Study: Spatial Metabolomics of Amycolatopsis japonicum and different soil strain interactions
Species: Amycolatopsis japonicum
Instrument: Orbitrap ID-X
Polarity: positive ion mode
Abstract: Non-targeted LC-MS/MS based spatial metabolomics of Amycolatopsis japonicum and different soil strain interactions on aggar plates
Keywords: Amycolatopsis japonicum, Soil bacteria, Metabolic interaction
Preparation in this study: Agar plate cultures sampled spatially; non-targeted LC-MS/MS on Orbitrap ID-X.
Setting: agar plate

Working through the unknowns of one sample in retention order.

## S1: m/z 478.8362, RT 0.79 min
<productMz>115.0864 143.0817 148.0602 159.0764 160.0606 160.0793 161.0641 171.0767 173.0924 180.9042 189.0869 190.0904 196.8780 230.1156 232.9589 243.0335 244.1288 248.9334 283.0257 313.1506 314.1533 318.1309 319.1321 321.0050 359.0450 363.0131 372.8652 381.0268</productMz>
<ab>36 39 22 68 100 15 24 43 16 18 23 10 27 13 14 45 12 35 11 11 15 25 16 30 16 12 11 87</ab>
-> Likely inorganic or metal-containing ion. This scan alone may not settle the call.

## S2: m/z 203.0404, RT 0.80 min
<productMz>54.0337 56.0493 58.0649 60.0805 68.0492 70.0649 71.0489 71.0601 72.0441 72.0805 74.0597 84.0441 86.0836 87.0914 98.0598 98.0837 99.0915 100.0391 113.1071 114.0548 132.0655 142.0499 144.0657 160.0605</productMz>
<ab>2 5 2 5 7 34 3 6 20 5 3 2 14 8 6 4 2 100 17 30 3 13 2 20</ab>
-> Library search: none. No confident formula.

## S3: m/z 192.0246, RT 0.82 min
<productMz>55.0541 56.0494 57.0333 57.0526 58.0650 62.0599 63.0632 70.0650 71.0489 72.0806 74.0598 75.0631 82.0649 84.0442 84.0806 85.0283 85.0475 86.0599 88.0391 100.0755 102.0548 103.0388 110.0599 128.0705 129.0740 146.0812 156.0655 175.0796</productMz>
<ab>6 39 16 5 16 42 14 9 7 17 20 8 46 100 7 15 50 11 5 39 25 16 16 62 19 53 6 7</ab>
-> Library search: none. No confident formula. By mass alone: 88.0391 C3H6NO2+, 84.0442 C4H6NO+, 57.0333 C3H5O+. Possible markers: 84.0442 (glutamate or glutamine fragment).

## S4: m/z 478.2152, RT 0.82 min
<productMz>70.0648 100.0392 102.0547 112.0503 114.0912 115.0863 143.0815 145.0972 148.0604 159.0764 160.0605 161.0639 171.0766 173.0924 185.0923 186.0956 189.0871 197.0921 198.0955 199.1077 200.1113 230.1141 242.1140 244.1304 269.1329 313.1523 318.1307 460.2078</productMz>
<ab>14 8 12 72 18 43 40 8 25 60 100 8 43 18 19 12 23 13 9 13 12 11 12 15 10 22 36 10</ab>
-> C18H32N5O10+; most likely C18H31N5O10 as [M+H]+. No structure assigned.
Peak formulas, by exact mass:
242.1140 C10H16N3O4+
230.1141 C9H16N3O4+
199.1077 C9H15N2O3+
197.0921 C9H13N2O3+
189.0871 C7H13N2O4+
185.0923 C8H13N2O3+
173.0924 C7H13N2O3+
171.0766 C7H11N2O3+
160.0605 C6H10NO4+
159.0764 C6H11N2O3+
148.0604 C5H10NO4+
145.0972 C6H13N2O2+
143.0815 C6H11N2O2+
115.0863 C5H11N2O+
114.0912 C6H12NO+
112.0503 C4H6N3O+
102.0547 C4H8NO2+
100.0392 C4H6NO2+
70.0648 C4H8N+

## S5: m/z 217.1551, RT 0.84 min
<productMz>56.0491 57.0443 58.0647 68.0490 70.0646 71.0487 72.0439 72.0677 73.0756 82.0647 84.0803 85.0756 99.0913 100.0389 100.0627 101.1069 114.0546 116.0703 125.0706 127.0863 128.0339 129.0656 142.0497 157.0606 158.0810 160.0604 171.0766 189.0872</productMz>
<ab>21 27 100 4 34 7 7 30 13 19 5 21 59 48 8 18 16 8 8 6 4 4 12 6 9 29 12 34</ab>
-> C10H21N2O3+; most likely C10H20N2O3 as [M+H]+. No structure assigned. Likely class: Carboxylic acids and derivatives. This scan alone may not settle the call.
Peak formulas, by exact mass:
158.0810 C7H12NO3+ loss of C3H9N
129.0656 C5H9N2O2+ loss of C5H12O
127.0863 C6H11N2O+ loss of C4H10O2
116.0703 C5H10NO2+
114.0546 C5H8NO2+
101.1069 C5H13N2+
100.0389 C4H6NO2+
99.0913 C5H11N2+
85.0756 C4H9N2+
84.0803 C5H10N+
82.0647 C5H8N+
73.0756 C3H9N2+
72.0439 C3H6NO+
71.0487 C4H7O+
70.0646 C4H8N+
68.0490 C4H6N+
58.0647 C3H8N+
57.0443 C2H5N2+
56.0491 C3H6N+

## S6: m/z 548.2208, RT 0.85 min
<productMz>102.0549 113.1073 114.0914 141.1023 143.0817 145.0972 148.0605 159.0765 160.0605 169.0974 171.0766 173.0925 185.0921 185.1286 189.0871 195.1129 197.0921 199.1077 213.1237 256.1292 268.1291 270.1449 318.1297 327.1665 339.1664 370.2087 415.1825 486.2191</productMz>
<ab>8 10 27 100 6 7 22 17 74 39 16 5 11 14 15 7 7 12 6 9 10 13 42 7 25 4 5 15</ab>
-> C21H34N5O12+; most likely C21H33N5O12 as [M+H]+. No structure assigned.
Peak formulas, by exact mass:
486.2191 C20H32N5O9+ loss of CH2O3
415.1825 C17H27N4O8+
370.2087 C16H28N5O5+
339.1664 C15H23N4O5+
327.1665 C14H23N4O5+
318.1297 C12H20N3O7+
270.1449 C12H20N3O4+
268.1291 C12H18N3O4+
256.1292 C11H18N3O4+
213.1237 C10H17N2O3+
199.1077 C9H15N2O3+
197.0921 C9H13N2O3+
195.1129 C10H15N2O2+
189.0871 C7H13N2O4+
185.1286 C9H17N2O2+
185.0921 C8H13N2O3+
173.0925 C7H13N2O3+
171.0766 C7H11N2O3+
169.0974 C8H13N2O2+
160.0605 C6H10NO4+
159.0765 C6H11N2O3+
148.0605 C5H10NO4+
145.0972 C6H13N2O2+
143.0817 C6H11N2O2+
141.1023 C7H13N2O+
114.0914 C6H12NO+
113.1073 C6H13N2+
102.0549 C4H8NO2+

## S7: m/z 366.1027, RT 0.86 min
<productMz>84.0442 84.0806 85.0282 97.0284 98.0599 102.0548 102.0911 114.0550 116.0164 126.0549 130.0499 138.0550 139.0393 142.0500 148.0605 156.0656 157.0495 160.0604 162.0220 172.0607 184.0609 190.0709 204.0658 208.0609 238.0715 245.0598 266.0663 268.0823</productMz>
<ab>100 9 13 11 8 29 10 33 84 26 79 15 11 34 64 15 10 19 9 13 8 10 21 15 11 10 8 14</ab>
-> C13H20NO11+; most likely C13H19NO11 as [M+H]+. No structure assigned. Likely class: Carboxylic acids and derivatives.
Peak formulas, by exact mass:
268.0823 C12H14NO6+ loss of CH6O5
266.0663 C12H12NO6+
238.0715 C11H12NO5+
208.0609 C10H10NO4+
204.0658 C11H10NO3+
190.0709 C7H12NO5+
184.0609 C8H10NO4+
172.0607 C7H10NO4+
160.0604 C6H10NO4+
157.0495 C7H9O4+
156.0656 C7H10NO3+
148.0605 C5H10NO4+
142.0500 C6H8NO3+
139.0393 C7H7O3+
138.0550 C7H8NO2+
130.0499 C5H8NO3+
126.0549 C6H8NO2+
114.0550 C5H8NO2+
102.0911 C5H12NO+
102.0548 C4H8NO2+
98.0599 C5H8NO+
97.0284 C5H5O2+
85.0282 C4H5O2+
84.0806 C5H10N+
84.0442 C4H6NO+

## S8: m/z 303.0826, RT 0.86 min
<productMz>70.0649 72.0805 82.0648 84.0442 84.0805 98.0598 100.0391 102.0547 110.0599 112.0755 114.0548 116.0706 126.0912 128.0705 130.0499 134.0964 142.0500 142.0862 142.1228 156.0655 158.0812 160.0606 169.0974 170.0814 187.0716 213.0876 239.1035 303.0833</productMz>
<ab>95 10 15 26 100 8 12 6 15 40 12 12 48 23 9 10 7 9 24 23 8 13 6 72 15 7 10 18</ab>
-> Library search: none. Ranked ion formulas (unconfirmed): C11H15N2O8+ (score 0.89, explains 92%); C12H19N2O3S2+ (score 0.10, explains 89%). The first would be C11H14N2O8 as [M+H]+. If C11H15N2O8+: peaks explained: 213.0876 C9H13N2O4+, 187.0716 C7H11N2O4+, 170.0814 C8H12NO3+, 169.0974 C8H13N2O2+, 160.0606 C6H10NO4+, 158.0812 C7H12NO3+, 156.0655 C7H10NO3+, 142.0862 C7H12NO2+, 142.0500 C6H8NO3+, 134.0964 C9H12N+, 130.0499 C5H8NO3+, 128.0705 C6H10NO2+, 126.0912 C7H12NO+, 116.0706 C5H10NO2+, 114.0548 C5H8NO2+, 112.0755 C6H10NO+, 110.0599 C6H8NO+, 102.0547 C4H8NO2+, 100.0391 C4H6NO2+, 98.0598 C5H8NO+, 84.0805 C5H10N+, 84.0442 C4H6NO+, 82.0648 C5H8N+, 72.0805 C4H10N+, 70.0649 C4H8N+.

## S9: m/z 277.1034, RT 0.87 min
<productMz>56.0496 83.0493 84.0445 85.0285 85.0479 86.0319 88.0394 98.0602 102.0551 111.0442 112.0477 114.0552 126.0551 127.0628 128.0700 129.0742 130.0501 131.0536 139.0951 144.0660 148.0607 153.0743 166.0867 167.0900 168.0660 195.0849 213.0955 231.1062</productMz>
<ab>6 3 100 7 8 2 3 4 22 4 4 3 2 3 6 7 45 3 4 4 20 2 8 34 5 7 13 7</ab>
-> [M+H]+ of C10H16N2O7, probably .gamma.-Glutamyl-L-glutamic Acid, NC(CCC(=O)NC(CCC(=O)O)C(=O)O)C(=O)O. Likely class: Carboxylic acids and derivatives.
Candidates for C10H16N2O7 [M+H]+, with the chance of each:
.gamma.-Glutamyl-L-glutamic Acid, NC(CCC(=O)NC(CCC(=O)O)C(=O)O)C(=O)O, p=0.76
Glu-glu, NC(CCC(=O)O)C(=O)NC(CCC(=O)O)C(=O)O, p=0.05
none of these, p=0.19
Peak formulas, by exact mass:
168.0660 C8H10NO3+
166.0867 C9H12NO2+
148.0607 C5H10NO4+
130.0501 C5H8NO3+
128.0700 C6H10NO2+
102.0551 C4H8NO2+
85.0285 C4H5O2+
84.0445 C4H6NO+
56.0496 C3H6N+

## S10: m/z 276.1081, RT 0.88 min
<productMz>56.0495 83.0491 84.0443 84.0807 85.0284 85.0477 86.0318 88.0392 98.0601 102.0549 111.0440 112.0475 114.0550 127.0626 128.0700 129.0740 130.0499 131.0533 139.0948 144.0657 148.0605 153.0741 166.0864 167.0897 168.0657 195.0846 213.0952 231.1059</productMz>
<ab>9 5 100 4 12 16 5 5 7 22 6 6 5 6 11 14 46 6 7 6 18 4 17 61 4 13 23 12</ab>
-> C11H18NO7+; most likely C11H17NO7 as [M+H]+. No structure assigned. Likely class: Carboxylic acids and derivatives.
Candidates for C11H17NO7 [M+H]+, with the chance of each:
2-[[(4R)-4-carboxypentanoyl]amino]pentanedioic acid, CC(CCC(=O)NC(CCC(=O)O)C(=O)O)C(=O)O, p=0.06
2-(5-carboxypentanoylamino)pentanedioic acid, O=C(O)CCCCC(=O)NC(CCC(=O)O)C(=O)O (in silico), p=0.05
none of these, p=0.89
Peak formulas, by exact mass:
166.0864 C9H12NO2+
148.0605 C5H10NO4+
144.0657 C6H10NO3+
130.0499 C5H8NO3+
128.0700 C6H10NO2+
114.0550 C5H8NO2+
111.0440 C6H7O2+
102.0549 C4H8NO2+
98.0601 C5H8NO+
88.0392 C3H6NO2+
85.0284 C4H5O2+
84.0443 C4H6NO+
83.0491 C5H7O+
56.0495 C3H6N+

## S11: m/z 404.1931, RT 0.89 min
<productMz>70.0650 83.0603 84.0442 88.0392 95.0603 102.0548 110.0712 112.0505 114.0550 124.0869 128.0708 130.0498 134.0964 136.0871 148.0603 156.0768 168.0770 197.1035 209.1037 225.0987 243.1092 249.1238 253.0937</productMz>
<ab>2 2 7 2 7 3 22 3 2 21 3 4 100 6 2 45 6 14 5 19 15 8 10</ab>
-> [M+H]+ of C19H25N5O5; a weak lead is CNC(Cc1ccccc1)C(=O)NC(CNC(Cc1c[nH]cn1)C(=O)O)C(=O)O or something close to it. Likely class: Carboxylic acids and derivatives.
Candidates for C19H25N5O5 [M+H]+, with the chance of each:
CNC(Cc1ccccc1)C(=O)NC(CNC(Cc1c[nH]cn1)C(=O)O)C(=O)O, p=0.67
none of these, p=0.33
Peak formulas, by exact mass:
253.0937 C10H13N4O4+
249.1238 C13H17N2O3+
243.1092 C9H15N4O4+
225.0987 C9H13N4O3+
209.1037 C9H13N4O2+
197.1035 C8H13N4O2+
168.0770 C7H10N3O2+
156.0768 C6H10N3O2+
136.0871 C7H10N3+
134.0964 C9H12N+
130.0498 C5H8NO3+
124.0869 C6H10N3+
110.0712 C5H8N3+
95.0603 C5H7N2+
84.0442 C4H6NO+

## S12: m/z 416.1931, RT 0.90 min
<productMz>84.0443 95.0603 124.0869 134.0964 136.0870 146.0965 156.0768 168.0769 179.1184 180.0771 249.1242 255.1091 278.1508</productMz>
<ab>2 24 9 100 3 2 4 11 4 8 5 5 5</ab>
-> C20H26N5O5+; most likely C20H25N5O5 as [M+H]+. No structure assigned. Likely class: Carboxylic acids and derivatives.
Peak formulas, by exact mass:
255.1091 C10H15N4O4+
180.0771 C8H10N3O2+
179.1184 C10H15N2O+
168.0769 C7H10N3O2+
156.0768 C6H10N3O2+
134.0964 C9H12N+
124.0869 C6H10N3+
95.0603 C5H7N2+

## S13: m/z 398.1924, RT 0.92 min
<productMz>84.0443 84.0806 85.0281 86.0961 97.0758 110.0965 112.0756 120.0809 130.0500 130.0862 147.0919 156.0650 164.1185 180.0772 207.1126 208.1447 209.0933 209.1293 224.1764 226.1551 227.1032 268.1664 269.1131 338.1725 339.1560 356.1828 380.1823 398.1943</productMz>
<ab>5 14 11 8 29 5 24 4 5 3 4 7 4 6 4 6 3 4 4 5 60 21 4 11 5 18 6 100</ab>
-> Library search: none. Ranked ion formulas (unconfirmed): C18H28N3O7+ (score 0.77, explains 97%). The first would be C18H27N3O7 as [M+H]+. If C18H28N3O7+: fragment formulas: 380.1823 C18H26N3O6+, 339.1560 C16H23N2O6+, 269.1131 C12H17N2O5+, 227.1032 C10H15N2O4+, 226.1551 C11H20N3O2+, 224.1764 C12H22N3O+, 208.1447 C11H18N3O+, 207.1126 C11H15N2O2+, 180.0772 C8H10N3O2+, 164.1185 C9H14N3+, 156.0650 C7H10NO3+, 147.0919 C9H11N2+, 130.0862 C6H12NO2+, 130.0500 C5H8NO3+, 120.0809 C8H10N+, 112.0756 C6H10NO+, 110.0965 C7H12N+, 97.0758 C5H9N2+, 86.0961 C5H12N+, 85.0281 C4H5O2+, 84.0806 C5H10N+, 84.0443 C4H6NO+.

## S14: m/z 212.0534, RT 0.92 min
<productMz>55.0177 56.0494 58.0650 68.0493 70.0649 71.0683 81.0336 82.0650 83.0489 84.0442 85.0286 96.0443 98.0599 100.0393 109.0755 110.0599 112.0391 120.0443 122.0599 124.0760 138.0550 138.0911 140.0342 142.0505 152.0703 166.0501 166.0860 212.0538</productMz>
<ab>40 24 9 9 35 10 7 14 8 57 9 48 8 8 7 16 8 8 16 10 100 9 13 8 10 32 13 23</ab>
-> Ion formula probably C7H11NNaO5+. This ion alone may not settle the call.
Peak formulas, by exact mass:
212.0538 C7H11NNaO5+ (precursor)
142.0505 C6H8NO3+ loss of CH3NaO2
140.0342 C6H6NO3+ loss of CH5NaO2
138.0550 C7H8NO2+ loss of H3NaO3
120.0443 C7H6NO+ loss of H5NaO4
112.0391 C5H6NO2+
110.0599 C6H8NO+
100.0393 C4H6NO2+
98.0599 C5H8NO+
96.0443 C5H6NO+
85.0286 C4H5O2+
84.0442 C4H6NO+
83.0489 C5H7O+
82.0650 C5H8N+
81.0336 C5H5O+
70.0649 C4H8N+
68.0493 C4H6N+
58.0650 C3H8N+
56.0494 C3H6N+
55.0177 C3H3O+

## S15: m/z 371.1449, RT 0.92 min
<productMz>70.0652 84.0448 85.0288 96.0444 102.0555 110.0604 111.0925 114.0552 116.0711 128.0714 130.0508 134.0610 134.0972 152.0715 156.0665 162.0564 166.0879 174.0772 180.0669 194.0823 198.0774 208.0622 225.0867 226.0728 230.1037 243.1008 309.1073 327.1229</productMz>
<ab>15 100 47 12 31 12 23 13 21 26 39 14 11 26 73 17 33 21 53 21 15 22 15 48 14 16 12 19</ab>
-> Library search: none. No confident formula. Losses from the precursor: C6H10O4 to 225.0867. By mass alone: 174.0772 C8H8N5+, 116.0711 C5H10NO2+, 114.0552 C5H8NO2+, 110.0604 C6H8NO+, 102.0555 C4H8NO2+, 96.0444 C5H6NO+, 85.0288 C4H5O2+, 84.0448 C4H6NO+, 70.0652 C4H8N+. Possible markers: 84.0448 (glutamate or glutamine fragment).

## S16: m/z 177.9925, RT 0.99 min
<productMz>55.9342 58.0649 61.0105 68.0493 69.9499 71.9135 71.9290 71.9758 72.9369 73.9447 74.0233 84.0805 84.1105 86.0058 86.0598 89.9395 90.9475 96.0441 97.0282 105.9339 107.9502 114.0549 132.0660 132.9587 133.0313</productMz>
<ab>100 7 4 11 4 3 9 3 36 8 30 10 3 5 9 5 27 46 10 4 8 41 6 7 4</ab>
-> Probably not a sample metabolite as such: iron adduct ion, FeC4H10O4+.

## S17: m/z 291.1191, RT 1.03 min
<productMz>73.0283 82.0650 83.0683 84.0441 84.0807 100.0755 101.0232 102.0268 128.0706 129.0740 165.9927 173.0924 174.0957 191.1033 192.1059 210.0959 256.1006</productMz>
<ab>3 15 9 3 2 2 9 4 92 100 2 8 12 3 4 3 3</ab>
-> Composition C11H19N2O7+; not identified further.

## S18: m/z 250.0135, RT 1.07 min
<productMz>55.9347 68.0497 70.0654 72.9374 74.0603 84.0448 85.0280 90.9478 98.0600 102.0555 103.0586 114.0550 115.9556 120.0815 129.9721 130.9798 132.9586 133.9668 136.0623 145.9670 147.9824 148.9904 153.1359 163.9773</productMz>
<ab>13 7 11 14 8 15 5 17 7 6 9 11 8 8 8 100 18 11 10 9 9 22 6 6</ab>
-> Likely inorganic or metal-containing ion.

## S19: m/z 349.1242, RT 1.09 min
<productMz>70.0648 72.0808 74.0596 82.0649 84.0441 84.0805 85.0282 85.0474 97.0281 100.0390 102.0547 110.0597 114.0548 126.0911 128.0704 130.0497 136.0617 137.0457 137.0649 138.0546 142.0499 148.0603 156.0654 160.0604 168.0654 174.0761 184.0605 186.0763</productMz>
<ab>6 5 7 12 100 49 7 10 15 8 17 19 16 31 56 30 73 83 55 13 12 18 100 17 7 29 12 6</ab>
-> C13H21N2O9+; most likely C13H20N2O9 as [M+H]+. No structure assigned. Likely class: Carboxylic acids and derivatives.
Peak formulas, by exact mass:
186.0763 C8H12NO4+
184.0605 C8H10NO4+
174.0761 C7H12NO4+
168.0654 C8H10NO3+
160.0604 C6H10NO4+
156.0654 C7H10NO3+
148.0603 C5H10NO4+
142.0499 C6H8NO3+
138.0546 C7H8NO2+
130.0497 C5H8NO3+
128.0704 C6H10NO2+
126.0911 C7H12NO+
114.0548 C5H8NO2+
110.0597 C6H8NO+
102.0547 C4H8NO2+
100.0390 C4H6NO2+
97.0281 C5H5O2+
85.0282 C4H5O2+
84.0805 C5H10N+
84.0441 C4H6NO+
82.0649 C5H8N+
74.0596 C3H8NO+
72.0808 C4H10N+
70.0648 C4H8N+
